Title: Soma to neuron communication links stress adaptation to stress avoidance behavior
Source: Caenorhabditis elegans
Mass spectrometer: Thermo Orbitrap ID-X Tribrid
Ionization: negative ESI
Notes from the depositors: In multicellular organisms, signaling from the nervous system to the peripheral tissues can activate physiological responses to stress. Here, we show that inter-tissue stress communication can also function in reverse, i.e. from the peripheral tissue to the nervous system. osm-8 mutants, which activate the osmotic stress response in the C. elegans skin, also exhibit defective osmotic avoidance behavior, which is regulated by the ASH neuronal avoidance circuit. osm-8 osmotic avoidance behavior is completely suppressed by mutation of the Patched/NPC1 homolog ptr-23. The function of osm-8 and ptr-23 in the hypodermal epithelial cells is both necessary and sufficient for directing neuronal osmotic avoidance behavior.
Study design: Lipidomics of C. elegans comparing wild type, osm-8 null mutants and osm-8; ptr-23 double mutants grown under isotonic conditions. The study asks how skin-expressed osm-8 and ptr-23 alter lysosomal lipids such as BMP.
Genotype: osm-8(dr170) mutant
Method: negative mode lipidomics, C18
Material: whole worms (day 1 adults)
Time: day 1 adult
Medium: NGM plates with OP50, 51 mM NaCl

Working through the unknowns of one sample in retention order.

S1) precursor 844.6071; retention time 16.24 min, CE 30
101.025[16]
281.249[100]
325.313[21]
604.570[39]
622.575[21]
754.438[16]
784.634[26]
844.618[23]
Ion formula probably C46H87NO10P-. Another ion of the same compound would help confirm this. The spectrum may be mixed.

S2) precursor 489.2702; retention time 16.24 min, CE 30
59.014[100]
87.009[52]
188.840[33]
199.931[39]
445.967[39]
Ion formula probably C24H41O10-. A better scan would help confirm this. Confidence 0.85. The spectrum may be mixed.
Assigned peaks: 87.009 C3H3O3-; 59.014 C2H3O2-

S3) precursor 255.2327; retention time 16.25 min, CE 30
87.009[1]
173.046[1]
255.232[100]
Ion formula probably C16H31O2-. A better scan would help confirm this.

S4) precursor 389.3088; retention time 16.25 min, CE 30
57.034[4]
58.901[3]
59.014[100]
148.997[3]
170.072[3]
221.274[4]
Formula candidates: C22H45O3S- 0.55. Top candidate: [M-H]- of C22H46O3S. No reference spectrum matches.

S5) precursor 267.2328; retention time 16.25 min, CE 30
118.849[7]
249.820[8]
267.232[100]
Ion formula C17H31O2-; adduct and structure open. May be an in-source fragment.

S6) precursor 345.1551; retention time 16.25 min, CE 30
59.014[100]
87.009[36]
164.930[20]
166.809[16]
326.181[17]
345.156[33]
Ion formula probably C16H25O8-. Confidence 0.86. The spectrum may be mixed.
Assigned peaks: 345.156 precursor; 87.009 C3H3O3-; 59.014 C2H3O2-

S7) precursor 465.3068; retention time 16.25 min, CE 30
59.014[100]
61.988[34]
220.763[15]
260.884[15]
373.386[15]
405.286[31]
Mass differences fit C2H4O2 to 405.286. Formula candidates: C24H41N4O5- 0.13. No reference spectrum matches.

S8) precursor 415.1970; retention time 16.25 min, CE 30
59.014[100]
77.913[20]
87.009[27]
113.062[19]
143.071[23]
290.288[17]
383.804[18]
Ion formula probably C20H31O9-. Confidence 0.71. The spectrum may be mixed.
Assigned peaks: 143.071 C7H11O3-; 87.009 C3H3O3-; 59.014 C2H3O2-
